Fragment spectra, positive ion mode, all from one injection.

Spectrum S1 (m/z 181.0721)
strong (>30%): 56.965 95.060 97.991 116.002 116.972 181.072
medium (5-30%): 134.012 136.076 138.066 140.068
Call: Mass differences fit HNCO to 138.066. Tentative composition C7H9N4O2+. The call may need more than this one scan. Elutes at 207 s.

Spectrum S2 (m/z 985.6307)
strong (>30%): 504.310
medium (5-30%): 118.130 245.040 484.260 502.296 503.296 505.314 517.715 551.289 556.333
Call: Tentative composition C54H94N2NaO8S2+. Another ion of the same compound would help confirm this. Elutes at 293 s.

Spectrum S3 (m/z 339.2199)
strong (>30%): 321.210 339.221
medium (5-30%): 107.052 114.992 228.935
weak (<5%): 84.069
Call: Mass differences fit H2O to 321.210. Candidate ion formulas, none certain: C17H31N4OS+, score 0.22. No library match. Elutes at 418 s.

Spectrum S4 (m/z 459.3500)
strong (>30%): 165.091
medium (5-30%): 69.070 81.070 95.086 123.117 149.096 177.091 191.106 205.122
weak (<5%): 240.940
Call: Low-mass fragments fit 149.096 C10H13O+, 95.086 C7H11+, 81.070 C6H9+. Candidate ion formulas, none certain: C26H51O4S+, score 0.49. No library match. Elutes at 508 s.

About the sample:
Species: Rattus
Instrument: Q Exactive
Preparation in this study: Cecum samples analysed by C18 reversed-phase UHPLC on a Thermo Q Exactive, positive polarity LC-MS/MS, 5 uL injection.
Material: cecum
Method: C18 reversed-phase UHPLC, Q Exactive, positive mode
Dataset: SEED - Rat Cecum
